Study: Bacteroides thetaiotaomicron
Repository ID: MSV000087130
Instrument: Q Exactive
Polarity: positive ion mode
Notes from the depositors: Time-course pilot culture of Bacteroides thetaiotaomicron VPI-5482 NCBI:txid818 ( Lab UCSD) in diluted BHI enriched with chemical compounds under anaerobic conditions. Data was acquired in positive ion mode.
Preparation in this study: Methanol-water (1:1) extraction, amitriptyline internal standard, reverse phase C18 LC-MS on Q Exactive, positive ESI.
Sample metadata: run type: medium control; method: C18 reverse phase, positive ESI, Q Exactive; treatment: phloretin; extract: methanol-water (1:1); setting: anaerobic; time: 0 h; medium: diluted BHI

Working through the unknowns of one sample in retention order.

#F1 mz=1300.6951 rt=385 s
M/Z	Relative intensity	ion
337.2234	372
300.1924	289
230.1136	592	C9H16N3O4+
201.1234	644	C9H17N2O3+
183.1495	602	C10H19N2O+
173.1285	546	C8H17N2O2+
155.0816	571	C7H11N2O2+
136.0759	272	C8H10NO+
72.0812	341	C4H10N+
70.0655	999	C4H8N+
Result: Ion formula probably C64H94N13O16+. (p = 0.59)

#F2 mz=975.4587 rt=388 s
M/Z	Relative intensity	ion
376.1883	442
340.1260	711
323.0988	245	C13H15N4O6+
261.1238	582	C14H17N2O3+
233.1290	999	C13H17N2O2+
229.0934	460	C8H13N4O4+
212.0668	540	C8H10N3O4+
195.0402	231	C8H7N2O4+
116.0708	229	C5H10NO2+
70.0655	826	C4H8N+
Result: Ion formula probably C47H63N10O13+. Likely class: Polypeptides. (p = 0.86)

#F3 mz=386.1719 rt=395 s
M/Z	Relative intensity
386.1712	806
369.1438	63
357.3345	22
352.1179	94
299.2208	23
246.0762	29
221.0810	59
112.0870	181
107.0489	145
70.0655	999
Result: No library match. Tentative formulas, best first: C20H24N3O5+ (68% of fragment height). If right, neutral C20H23N3O5, [M+H]+. Under C20H24N3O5+: fragments: 369.1438 C20H21N2O5+, 221.0810 C12H13O4+, 112.0870 C5H10N3+, 107.0489 C7H7O+, 70.0655 C4H8N+.

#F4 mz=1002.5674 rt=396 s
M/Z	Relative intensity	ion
383.2294	348
286.1764	197	C13H24N3O4+
245.1288	197	C14H17N2O2+
229.1550	999	C11H21N2O3+
217.1338	357	C13H17N2O+
185.1649	292	C10H21N2O+
155.0816	347	C7H11N2O2+
136.0758	466	C8H10NO+
86.0966	240	C5H12N+
70.0655	894	C4H8N+
Result: Ion formula probably C52H76N9O11+. (p = 0.78)

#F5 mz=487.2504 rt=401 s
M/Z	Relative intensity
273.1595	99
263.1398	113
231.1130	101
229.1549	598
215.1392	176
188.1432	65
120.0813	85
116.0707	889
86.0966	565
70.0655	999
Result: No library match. No formula scored well. By mass alone: 120.0813 C8H10N+, 116.0707 C5H10NO2+, 86.0966 C5H12N+, 70.0655 C4H8N+.

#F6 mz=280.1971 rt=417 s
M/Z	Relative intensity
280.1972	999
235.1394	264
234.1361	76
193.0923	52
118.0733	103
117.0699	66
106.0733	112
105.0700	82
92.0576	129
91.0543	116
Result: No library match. No formula scored well. Mass differences fit C2H7N to 235.1394.

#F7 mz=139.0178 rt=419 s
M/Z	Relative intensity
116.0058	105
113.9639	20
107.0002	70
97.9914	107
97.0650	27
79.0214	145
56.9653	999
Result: Probably not a sample metabolite as such: calcium adduct ion, CaC4H7N2O+. (p = 0.92)

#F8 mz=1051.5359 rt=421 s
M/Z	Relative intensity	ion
383.2294	573
286.1760	216	C13H24N3O4+
277.1547	127	C15H21N2O3+
229.1550	999	C11H21N2O3+
217.1334	264	C13H17N2O+
155.0818	280	C7H11N2O2+
127.0864	185	C6H11N2O+
114.0917	160	C6H12NO+
72.0812	158	C4H10N+
70.0655	889	C4H8N+
Result: Ion C52H75N8O15+, likely [M+H]+ of C52H74N8O15; structure open. This scan alone may not settle the call. (p = 0.76)

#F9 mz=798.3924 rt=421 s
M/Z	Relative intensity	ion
376.1878	280	C19H26N3O5+
303.1718	114
275.1749	135	C16H23N2O2+
261.1236	719	C14H17N2O3+
233.1287	999	C13H17N2O2+
162.0916	207	C10H12NO+
136.0756	165	C8H10NO+
120.0808	244	C8H10N+
116.0708	244	C5H10NO2+
70.0655	920	C4H8N+
Result: Ion formula probably C40H56N5O12+. (p = 0.58)

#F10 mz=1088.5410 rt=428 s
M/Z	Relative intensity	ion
453.2117	224
376.1866	353	C19H26N3O5+
325.1507	427
261.1238	601	C14H17N2O3+
233.1286	874	C13H17N2O2+
211.1079	999	C10H15N2O3+
136.0759	288	C8H10NO+
116.0705	316	C5H10NO2+
87.0553	202	C3H7N2O+
70.0655	814	C4H8N+
Result: Ion formula probably C53H74N11O14+. (p = 0.58)

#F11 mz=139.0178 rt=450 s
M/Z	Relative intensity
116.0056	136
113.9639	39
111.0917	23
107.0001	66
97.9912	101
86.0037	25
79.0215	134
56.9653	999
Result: Probably not a sample metabolite as such: calcium adduct ion, CaC4H7N2O+. (p = 0.92)

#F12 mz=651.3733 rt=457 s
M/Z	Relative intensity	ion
309.1813	112
244.1296	999	C10H18N3O4+
227.1027	56	C10H15N2O4+
147.0765	251	C5H11N2O3+
130.0499	82	C5H8NO3+
70.0655	709	C4H8N+
Result: Ion formula probably C31H51N6O9+. (p = 0.77)

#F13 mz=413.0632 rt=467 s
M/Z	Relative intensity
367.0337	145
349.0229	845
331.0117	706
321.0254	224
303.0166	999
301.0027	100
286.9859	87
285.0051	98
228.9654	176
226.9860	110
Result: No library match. Tentative formulas, best first: C14H18N2NaO9S+ (88% of fragment height).

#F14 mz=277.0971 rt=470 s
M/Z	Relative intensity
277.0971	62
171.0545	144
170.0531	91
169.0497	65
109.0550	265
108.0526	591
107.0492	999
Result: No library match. No formula scored well. By mass alone: 107.0492 C7H7O+.

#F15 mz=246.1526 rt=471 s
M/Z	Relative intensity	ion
246.1526	999	C12H24NO2S+ (precursor)
229.1260	763	C12H21O2S+ (NH3 lost)
200.1469	259	C11H22NS+ (CH2O2 lost)
142.1592	547	C9H20N+
101.0421	108	C5H9S+
87.0264	234	C4H7S+
81.0701	296	C6H9+
76.0218	107	C2H6NS+
69.0703	141	C5H9+
67.0546	143	C5H7+
Result: [M+H]+ of C12H23NO2S, probably 2-octyl-1,3-thiazolidine-4-carboxylic acid, CCCCCCCCC1NC(C(=O)O)CS1. Likely class: Carboxylic acids and derivatives. (p = 0.70).
Possible structures for C12H23NO2S [M+H]+ (probability): 2-octyl-1,3-thiazolidine-4-carboxylic acid, CCCCCCCCC1NC(C(=O)O)CS1 (0.70) | not listed (0.30)

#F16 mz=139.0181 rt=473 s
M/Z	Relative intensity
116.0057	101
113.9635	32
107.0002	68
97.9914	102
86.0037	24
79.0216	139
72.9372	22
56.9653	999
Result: Probably not a sample metabolite as such: calcium adduct ion, CaC4H7N2O+. (p = 0.92)

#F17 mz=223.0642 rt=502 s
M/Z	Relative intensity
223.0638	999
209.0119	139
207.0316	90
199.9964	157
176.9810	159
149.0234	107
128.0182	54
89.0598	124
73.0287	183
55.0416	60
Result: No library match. No formula scored well. By mass alone: 89.0598 C4H9O2+, 73.0287 C3H5O2+.

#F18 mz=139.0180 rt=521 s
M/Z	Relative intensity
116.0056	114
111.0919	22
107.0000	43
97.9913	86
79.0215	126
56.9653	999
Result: Probably not a sample metabolite as such: calcium adduct ion, CaC4H7N2O+. (p = 0.92)

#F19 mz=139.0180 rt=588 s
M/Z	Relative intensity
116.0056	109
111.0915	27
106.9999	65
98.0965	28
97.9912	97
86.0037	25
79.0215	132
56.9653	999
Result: Probably not a sample metabolite as such: calcium adduct ion, CaC4H7N2O+. (p = 0.92)

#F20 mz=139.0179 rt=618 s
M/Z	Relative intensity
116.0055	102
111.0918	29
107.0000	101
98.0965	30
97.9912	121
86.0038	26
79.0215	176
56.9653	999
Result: Probably not a sample metabolite as such: calcium adduct ion, CaC4H7N2O+. (p = 0.92)

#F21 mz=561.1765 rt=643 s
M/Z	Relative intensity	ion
287.0916	992	C16H15O5+
275.0926	69	C15H15O5+
269.0814	35
193.0497	141	C10H9O4+
181.0497	999	C9H9O4+
169.0496	31
163.0392	126	C9H7O3+
139.0391	481	C7H7O3+
107.0492	695	C7H7O+
Result: Tentatively O=C(CCc1ccc(O)cc1)c1c(O)cc(O)c(Cc2c(O)cc(O)c(C(=O)CCc3ccc(O)cc3)c2O)c1O (C31H28O10, [M+H]+). Likely class: Diarylheptanoids. (p = 0.68).
Possible structures for C31H28O10 [M+H]+ (probability): O=C(CCc1ccc(O)cc1)c1c(O)cc(O)c(Cc2c(O)cc(O)c(C(=O)CCc3ccc(O)cc3)c2O)c1O (0.68) | not listed (0.32)

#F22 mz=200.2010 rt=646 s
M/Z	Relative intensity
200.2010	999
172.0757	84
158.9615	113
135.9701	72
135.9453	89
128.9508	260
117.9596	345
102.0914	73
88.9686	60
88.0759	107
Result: The ion is C12H26NO+.

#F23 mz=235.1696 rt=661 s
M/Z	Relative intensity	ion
235.1696	999	C15H23O2+ (precursor)
193.9305	23
179.1070	195	C11H15O2+ (*c1cc(C=O)cc(C(C)(C)C)c1O)
154.8991	6
152.9470	8
143.0761	6
140.1788	9
123.0449	10	C7H7O2+
92.1260	7
57.0704	115	C4H9+ (*C(C)(C)C)
Result: [M+H]+ of C15H22O2, probably 3,5-Ditert-butyl-4-hydroxybenzaldehyde, CC(C)(C)c1cc(C=O)cc(C(C)(C)C)c1O. (p = 0.88).
Possible structures for C15H22O2 [M+H]+ (probability): 3,5-Ditert-butyl-4-hydroxybenzaldehyde, CC(C)(C)c1cc(C=O)cc(C(C)(C)C)c1O (0.88) | 3,5-Di-tert-butylsalicylaldehyde, CC(C)(C)c1cc(C=O)c(O)c(C(C)(C)C)c1 (0.06) | not listed (0.06)

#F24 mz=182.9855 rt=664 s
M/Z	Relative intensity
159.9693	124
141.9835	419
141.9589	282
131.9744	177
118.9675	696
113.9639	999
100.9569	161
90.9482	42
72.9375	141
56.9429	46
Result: Probably not a sample metabolite as such: iron adduct ion, FeC5H7N2O2+. (p = 0.93)

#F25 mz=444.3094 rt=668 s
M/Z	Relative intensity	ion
399.2519	405	C18H40O7P+ (C2H7N lost)
299.1946	62
299.1625	738	C12H28O6P+
199.0731	999	C6H16O5P+
143.0106	189	C2H8O5P+
101.0963	230	C6H13O+
98.9845	96	H4O4P+
83.0857	344	C6H11+
57.0704	469	C4H9+
55.0548	215	C4H7+
Result: Ion C20H47NO7P+, likely [M+NH4]+ of C20H43O7P; structure open. Likely class: Organic phosphoric acids and derivatives. (p = 0.88)

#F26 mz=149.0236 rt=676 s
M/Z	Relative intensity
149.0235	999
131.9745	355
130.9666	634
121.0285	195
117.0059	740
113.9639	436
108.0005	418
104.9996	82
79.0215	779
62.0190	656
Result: The ion is C8H5O3+. Possibly formed in the source. Some main peaks are unassigned, so the spectrum may be mixed.

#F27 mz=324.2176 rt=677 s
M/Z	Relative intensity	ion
283.2255	107
241.8839	103
205.0848	58
149.0236	999	C8H5O3+
107.9619	54
57.0705	153	C4H9+
Result: Ion C18H30NO4+, likely [M+NH4]+ of C18H26O4; structure open. Likely class: Benzene and substituted derivatives. (p = 0.98).
Possible structures for C18H26O4 [M+NH4]+ (probability): CC(C)CCCOC(=O)c1ccccc1C(=O)OCC(C)C (0.09) | 1-O-hexyl 2-O-(2-methylpropyl) benzene-1,2-dicarboxylate, CCCCCCOC(=O)c1ccccc1C(=O)OCC(C)C (0.05) | not listed (0.86)

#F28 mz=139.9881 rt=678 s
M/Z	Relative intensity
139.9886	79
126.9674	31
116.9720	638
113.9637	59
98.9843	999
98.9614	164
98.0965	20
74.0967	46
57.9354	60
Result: Reads as inorganic or metal-containing ion. (p = 0.80)

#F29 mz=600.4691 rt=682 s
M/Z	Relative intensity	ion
415.2562	101
221.1392	20
177.1125	131	C8H17O4+
133.0860	645	C6H13O3+
131.0714	32
89.0598	999	C4H9O2+
87.0445	64	C4H7O2+
Result: Likely Polidocanol, CCCCCCCCCCCCOCCOCCOCCOCCOCCOCCOCCOCCOCCO or a close isomer (C30H62O10, [M+NH4]+). Likely class: Organooxygen compounds. (p = 0.86).
Possible structures for C30H62O10 [M+NH4]+ (probability): Polidocanol, CCCCCCCCCCCCOCCOCCOCCOCCOCCOCCOCCOCCOCCO (0.86) | not listed (0.14)

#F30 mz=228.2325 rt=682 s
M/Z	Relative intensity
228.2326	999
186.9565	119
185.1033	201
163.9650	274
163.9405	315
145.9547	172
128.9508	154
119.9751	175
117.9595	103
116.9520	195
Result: The ion is C14H30NO+. Some main peaks are unassigned, so the spectrum may be mixed.
